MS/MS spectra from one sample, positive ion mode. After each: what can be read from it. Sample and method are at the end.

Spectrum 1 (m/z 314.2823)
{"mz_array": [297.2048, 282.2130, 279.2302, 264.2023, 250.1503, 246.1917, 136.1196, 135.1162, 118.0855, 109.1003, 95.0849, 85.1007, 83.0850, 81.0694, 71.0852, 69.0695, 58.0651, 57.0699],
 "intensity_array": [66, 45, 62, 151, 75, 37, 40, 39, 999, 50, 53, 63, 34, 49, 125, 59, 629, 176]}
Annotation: By mass alone: 109.1003 C8H13+, 95.0849 C7H11+, 85.1007 C6H13+, 71.0852 C5H11+, 69.0695 C5H9+, 58.0651 C3H8N+, 57.0699 C4H9+. No confident formula. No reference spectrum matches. Eluted at 10.0 min.

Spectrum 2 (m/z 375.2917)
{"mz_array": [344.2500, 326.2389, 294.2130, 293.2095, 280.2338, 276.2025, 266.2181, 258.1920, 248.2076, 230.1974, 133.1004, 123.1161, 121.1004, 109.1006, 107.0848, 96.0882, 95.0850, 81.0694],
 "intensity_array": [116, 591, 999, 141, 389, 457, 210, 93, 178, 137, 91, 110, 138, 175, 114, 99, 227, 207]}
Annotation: The ion is C20H40NO5+. The selected precursor is its M+1 isotope peak. Eluted at 10.3 min.

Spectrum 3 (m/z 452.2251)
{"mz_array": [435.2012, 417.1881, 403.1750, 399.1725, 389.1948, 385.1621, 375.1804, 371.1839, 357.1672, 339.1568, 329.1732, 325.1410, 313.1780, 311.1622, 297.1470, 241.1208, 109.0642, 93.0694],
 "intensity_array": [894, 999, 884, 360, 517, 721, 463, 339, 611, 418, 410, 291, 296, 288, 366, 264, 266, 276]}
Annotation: Ion C23H34NO8+, likely [M+NH4]+ of C23H30O8; structure open. Eluted at 7.4 min.
Peaks: 417.1881 C23H29O7+ (H2O + NH3 lost); 389.1948 C22H29O6+ (CH5NO2 lost); 385.1621 C22H25O6+ (CH9NO2 lost); 371.1839 C22H27O5+ (CH7NO3 lost); 357.1672 C21H25O5+ (C2H9NO3 lost); 339.1568 C21H23O4+; 329.1732 C20H25O4+; 325.1410 C20H21O4+; 313.1780 C20H25O3+; 311.1622 C20H23O3+; 241.1208 C16H17O2+; 109.0642 C7H9O+; 93.0694 C7H9+

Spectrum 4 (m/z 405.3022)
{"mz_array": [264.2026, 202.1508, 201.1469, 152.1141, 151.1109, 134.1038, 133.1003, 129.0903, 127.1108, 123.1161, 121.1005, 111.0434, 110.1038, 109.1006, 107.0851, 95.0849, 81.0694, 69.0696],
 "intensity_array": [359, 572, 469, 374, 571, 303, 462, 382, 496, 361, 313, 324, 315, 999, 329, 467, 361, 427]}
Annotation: By mass alone: 151.1109 C10H15O+, 133.1003 C10H13+, 129.0903 C7H13O2+, 127.1108 C8H15O+, 123.1161 C9H15+, 121.1005 C9H13+, 111.0434 C6H7O2+, 109.1006 C8H13+, 107.0851 C8H11+, 95.0849 C7H11+, 81.0694 C6H9+, 69.0696 C5H9+. No confident formula. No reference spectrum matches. Eluted at 10.8 min.

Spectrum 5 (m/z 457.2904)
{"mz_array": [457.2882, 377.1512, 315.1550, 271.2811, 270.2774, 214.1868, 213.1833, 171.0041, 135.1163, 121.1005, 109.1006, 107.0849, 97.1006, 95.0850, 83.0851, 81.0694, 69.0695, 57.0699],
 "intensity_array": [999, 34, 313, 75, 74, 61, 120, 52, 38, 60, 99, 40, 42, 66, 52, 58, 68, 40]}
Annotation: Ion C26H42NaO5+, likely [M+Na]+ of C26H42O5; structure open. This scan alone may not settle the call. Eluted at 11.2 min.
Peaks: 457.2882 precursor; 315.1550 C17H24NaO4+; 213.1833 C13H25O2+; 135.1163 C10H15+; 121.1005 C9H13+; 109.1006 C8H13+; 107.0849 C8H11+; 97.1006 C7H13+; 95.0850 C7H11+; 83.0851 C6H11+; 81.0694 C6H9+; 69.0695 C5H9+; 57.0699 C4H9+

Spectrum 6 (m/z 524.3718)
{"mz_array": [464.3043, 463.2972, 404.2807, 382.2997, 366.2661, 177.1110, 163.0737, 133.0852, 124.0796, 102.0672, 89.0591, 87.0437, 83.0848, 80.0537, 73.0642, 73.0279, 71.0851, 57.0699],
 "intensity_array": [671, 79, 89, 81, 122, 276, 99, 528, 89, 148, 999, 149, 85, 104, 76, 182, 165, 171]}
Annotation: By mass alone: 133.0852 C6H13O3+, 89.0591 C4H9O2+, 87.0437 C4H7O2+, 83.0848 C6H11+, 73.0642 C4H9O+, 73.0279 C3H5O2+, 71.0851 C5H11+, 57.0699 C4H9+. Commonly read as 133.0852 (polyethylene glycol unit), 89.0591 (polyethylene glycol unit), though other structures fit. No confident formula. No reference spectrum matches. Eluted at 11.5 min.

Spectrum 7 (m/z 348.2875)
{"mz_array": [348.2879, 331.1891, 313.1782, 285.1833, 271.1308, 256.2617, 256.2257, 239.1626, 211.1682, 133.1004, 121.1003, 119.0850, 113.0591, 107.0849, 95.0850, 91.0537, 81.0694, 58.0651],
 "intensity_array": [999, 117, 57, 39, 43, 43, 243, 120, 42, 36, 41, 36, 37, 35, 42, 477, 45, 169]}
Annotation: By mass alone: 133.1004 C10H13+, 121.1003 C9H13+, 119.0850 C9H11+, 113.0591 C6H9O2+, 107.0849 C8H11+, 95.0850 C7H11+, 91.0537 C7H7+, 81.0694 C6H9+, 58.0651 C3H8N+. Commonly read as 91.0537 (benzyl or tropylium), though other structures fit. Candidate ion formulas, none certain: C22H38NO2+ 0.45. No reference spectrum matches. Eluted at 8.5 min.

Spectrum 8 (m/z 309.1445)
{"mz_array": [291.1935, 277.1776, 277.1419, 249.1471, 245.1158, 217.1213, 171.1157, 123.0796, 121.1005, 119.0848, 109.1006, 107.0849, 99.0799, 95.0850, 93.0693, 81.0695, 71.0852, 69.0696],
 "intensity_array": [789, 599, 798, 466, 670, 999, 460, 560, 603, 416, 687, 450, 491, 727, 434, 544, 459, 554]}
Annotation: Tentative composition C15H26KO4+. Another ion of the same compound would help confirm this. Eluted at 9.4 min.
Peaks: 171.1157 C13H15+; 123.0796 C8H11O+; 121.1005 C9H13+; 119.0848 C9H11+; 109.1006 C8H13+; 107.0849 C8H11+; 99.0799 C6H11O+; 95.0850 C7H11+; 93.0693 C7H9+; 81.0695 C6H9+; 71.0852 C5H11+; 69.0696 C5H9+

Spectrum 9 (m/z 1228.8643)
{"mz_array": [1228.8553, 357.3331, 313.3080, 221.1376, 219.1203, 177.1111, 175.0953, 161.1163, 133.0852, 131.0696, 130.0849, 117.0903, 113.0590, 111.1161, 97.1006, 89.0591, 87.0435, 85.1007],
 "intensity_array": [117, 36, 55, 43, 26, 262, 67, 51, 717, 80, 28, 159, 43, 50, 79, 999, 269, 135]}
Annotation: Ion C60H126NO23+, likely [M+NH4]+ of C60H122O23; structure open. Eluted at 11.6 min.
Ranked candidates for C60H122O23 [M+NH4]+: 34% CCCCCCCCCCCCCCCCOCCOCCOCCOCCOCCOCCOCCOCCOCCOCCOCCOCCOCCOCCOCCOCCOCCOCCOCCOCCOCCOCCO; 3% CCCCCCCCCCCCCCC(C)OCCOCCOCCOCCOCCOCCOCCOCCOCCOCCOCCOCCOCCOCCOCCOCCOCCOCCOCCOCCOCCOCCO (in silico); 63% not listed
Peaks: 1228.8553 precursor; 313.3080 C20H41O2+; 221.1376 C10H21O5+; 177.1111 C8H17O4+; 175.0953 C8H15O4+; 161.1163 C8H17O3+; 133.0852 C6H13O3+; 131.0696 C6H11O3+; 117.0903 C6H13O2+; 113.0590 C6H9O2+; 111.1161 C8H15+; 97.1006 C7H13+; 89.0591 C4H9O2+; 87.0435 C4H7O2+; 85.1007 C6H13+

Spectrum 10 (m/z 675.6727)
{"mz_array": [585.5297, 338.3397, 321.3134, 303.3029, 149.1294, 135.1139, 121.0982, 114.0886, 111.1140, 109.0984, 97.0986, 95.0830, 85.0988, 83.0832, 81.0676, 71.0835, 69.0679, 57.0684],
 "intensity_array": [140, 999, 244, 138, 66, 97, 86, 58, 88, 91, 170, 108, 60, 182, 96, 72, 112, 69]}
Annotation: A weak lead: FA 22:1 amide, C22H43NO, [2M+H]+. Another ion of the same compound would help confirm this. Eluted at 12.6 min.
Peaks: 338.3397 C22H44NO+; 321.3134 C22H41O+; 303.3029 C22H39+

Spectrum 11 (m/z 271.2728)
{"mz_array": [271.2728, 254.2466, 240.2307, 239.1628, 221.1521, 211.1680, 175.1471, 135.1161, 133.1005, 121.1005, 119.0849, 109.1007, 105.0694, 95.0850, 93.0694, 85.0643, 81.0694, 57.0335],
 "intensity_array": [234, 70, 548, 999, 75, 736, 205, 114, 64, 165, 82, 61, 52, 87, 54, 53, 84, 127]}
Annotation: Tentative composition C16H35N2O+. The call may need more than this one scan. Much of the strong signal is not assigned to this ion. Eluted at 8.5 min.

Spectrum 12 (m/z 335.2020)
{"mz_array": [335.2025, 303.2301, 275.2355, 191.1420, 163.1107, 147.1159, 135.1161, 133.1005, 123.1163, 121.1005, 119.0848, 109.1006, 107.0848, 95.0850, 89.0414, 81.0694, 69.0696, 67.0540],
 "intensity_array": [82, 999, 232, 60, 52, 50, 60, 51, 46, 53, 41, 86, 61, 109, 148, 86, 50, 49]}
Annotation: By mass alone: 163.1107 C11H15O+, 135.1161 C10H15+, 133.1005 C10H13+, 121.1005 C9H13+, 109.1006 C8H13+, 107.0848 C8H11+, 95.0850 C7H11+, 81.0694 C6H9+, 69.0696 C5H9+. Candidate ion formulas, none certain: C20H31O2S+ 0.46. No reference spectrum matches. Eluted at 10.8 min.

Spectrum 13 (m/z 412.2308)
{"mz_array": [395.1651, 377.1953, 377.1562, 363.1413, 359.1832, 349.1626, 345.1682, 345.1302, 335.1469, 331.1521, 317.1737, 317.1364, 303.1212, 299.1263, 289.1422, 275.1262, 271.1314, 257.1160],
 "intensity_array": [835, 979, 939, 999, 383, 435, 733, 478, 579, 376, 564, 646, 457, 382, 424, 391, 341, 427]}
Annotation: Ion C21H34NO7+, likely [M+NH4]+ of C21H30O7; structure open. Eluted at 6.8 min.

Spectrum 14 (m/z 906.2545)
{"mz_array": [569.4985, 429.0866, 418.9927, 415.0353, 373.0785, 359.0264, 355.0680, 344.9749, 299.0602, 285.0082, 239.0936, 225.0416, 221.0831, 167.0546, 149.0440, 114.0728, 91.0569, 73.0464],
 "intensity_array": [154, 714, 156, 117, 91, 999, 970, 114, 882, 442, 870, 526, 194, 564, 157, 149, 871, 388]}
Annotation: Likely siloxane background ion. Eluted at 12.1 min.

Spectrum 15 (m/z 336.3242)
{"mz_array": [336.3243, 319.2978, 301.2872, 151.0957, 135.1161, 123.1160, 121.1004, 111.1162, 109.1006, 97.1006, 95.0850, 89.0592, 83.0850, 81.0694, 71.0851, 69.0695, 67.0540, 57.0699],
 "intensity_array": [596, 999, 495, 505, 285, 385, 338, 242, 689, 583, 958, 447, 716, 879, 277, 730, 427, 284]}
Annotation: A weak lead: FA 22:2 amide, C22H41NO, [M+H]+. Eluted at 14.4 min.
Peaks: 336.3243 precursor; 319.2978 C22H39O+ (NH3 lost); 301.2872 C22H37+ (H2O + NH3 lost); 135.1161 C10H15+; 123.1160 C9H15+; 121.1004 C9H13+; 111.1162 C8H15+; 109.1006 C8H13+; 97.1006 C7H13+; 95.0850 C7H11+; 83.0850 C6H11+; 81.0694 C6H9+; 71.0851 C5H11+; 69.0695 C5H9+; 67.0540 C5H7+; 57.0699 C4H9+

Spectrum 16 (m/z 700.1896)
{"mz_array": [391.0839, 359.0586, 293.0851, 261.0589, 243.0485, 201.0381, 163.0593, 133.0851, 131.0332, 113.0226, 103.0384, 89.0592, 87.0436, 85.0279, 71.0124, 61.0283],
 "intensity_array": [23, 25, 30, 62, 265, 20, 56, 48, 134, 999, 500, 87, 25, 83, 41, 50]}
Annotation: Ion C26H38NO21+, likely [M+NH4]+ of C26H34O21; structure open. Eluted at 7.1 min.
Peaks: 261.0589 C10H13O8+; 243.0485 C10H11O7+; 163.0593 C6H11O5+; 133.0851 C6H13O3+; 131.0332 C5H7O4+; 113.0226 C5H5O3+; 103.0384 C4H7O3+; 89.0592 C4H9O2+; 85.0279 C4H5O2+; 71.0124 C3H3O2+; 61.0283 C2H5O2+

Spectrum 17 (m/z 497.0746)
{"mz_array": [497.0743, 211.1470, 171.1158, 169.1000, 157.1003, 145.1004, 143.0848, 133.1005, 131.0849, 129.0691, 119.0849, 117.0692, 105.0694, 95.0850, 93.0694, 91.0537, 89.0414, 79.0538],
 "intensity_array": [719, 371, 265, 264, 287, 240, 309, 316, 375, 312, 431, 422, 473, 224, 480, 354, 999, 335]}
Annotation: By mass alone: 171.1158 C13H15+, 169.1000 C13H13+, 157.1003 C12H13+, 145.1004 C11H13+, 143.0848 C11H11+, 133.1005 C10H13+, 131.0849 C10H11+, 129.0691 C10H9+, 119.0849 C9H11+, 117.0692 C9H9+, 105.0694 C8H9+, 95.0850 C7H11+, 93.0694 C7H9+, 91.0537 C7H7+, 79.0538 C6H7+. Commonly read as 91.0537 (benzyl or tropylium), though other structures fit. No confident formula. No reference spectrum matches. Eluted at 8.0 min.

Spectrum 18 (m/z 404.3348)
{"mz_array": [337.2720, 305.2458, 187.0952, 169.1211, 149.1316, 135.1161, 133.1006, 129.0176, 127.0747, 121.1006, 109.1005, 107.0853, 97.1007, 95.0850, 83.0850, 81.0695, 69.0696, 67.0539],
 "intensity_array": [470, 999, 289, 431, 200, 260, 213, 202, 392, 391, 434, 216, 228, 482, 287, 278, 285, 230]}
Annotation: Ion C22H46NO5+, likely [M+NH4]+ of C22H42O5; structure open. Eluted at 11.1 min.
Peaks: 337.2720 C21H37O3+ (CH9NO2 lost); 305.2458 C20H33O2+ (C2H13NO3 lost); 187.0952 C9H15O4+; 169.1211 C10H17O2+; 149.1316 C11H17+; 135.1161 C10H15+; 133.1006 C10H13+; 129.0176 C5H5O4+; 127.0747 C7H11O2+; 121.1006 C9H13+; 109.1005 C8H13+; 107.0853 C8H11+; 97.1007 C7H13+; 95.0850 C7H11+; 83.0850 C6H11+; 81.0695 C6H9+; 69.0696 C5H9+; 67.0539 C5H7+

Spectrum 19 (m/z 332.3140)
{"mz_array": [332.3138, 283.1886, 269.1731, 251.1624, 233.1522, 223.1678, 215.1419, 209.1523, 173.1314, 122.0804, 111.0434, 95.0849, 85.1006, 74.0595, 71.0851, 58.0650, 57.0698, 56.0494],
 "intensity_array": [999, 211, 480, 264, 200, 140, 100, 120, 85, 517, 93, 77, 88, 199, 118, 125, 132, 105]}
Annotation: By mass alone: 122.0804 C4H12NO3+, 111.0434 C6H7O2+, 95.0849 C7H11+, 85.1006 C6H13+, 74.0595 C3H8NO+, 71.0851 C5H11+, 58.0650 C3H8N+, 57.0698 C4H9+, 56.0494 C3H6N+. No confident formula. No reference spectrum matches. Eluted at 9.7 min.

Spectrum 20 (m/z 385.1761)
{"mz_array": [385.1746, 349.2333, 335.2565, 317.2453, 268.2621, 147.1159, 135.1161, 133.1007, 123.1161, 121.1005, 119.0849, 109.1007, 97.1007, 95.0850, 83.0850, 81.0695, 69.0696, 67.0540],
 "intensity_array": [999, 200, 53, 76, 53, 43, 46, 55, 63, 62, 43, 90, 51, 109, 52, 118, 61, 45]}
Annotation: By mass alone: 147.1159 C11H15+, 135.1161 C10H15+, 133.1007 C10H13+, 123.1161 C9H15+, 121.1005 C9H13+, 119.0849 C9H11+, 109.1007 C8H13+, 97.1007 C7H13+, 95.0850 C7H11+, 83.0850 C6H11+, 81.0695 C6H9+, 69.0696 C5H9+, 67.0540 C5H7+. No confident formula. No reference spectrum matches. Eluted at 10.3 min.

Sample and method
Source given for the study: environmental samples
Study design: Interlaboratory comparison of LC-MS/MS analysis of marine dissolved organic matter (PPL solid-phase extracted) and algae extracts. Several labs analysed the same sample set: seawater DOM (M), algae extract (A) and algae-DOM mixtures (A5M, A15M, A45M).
Sample metadata: material: marine dissolved organic matter, PPL extract; method: laboratory 30; extract: PPL solid-phase extraction
Project: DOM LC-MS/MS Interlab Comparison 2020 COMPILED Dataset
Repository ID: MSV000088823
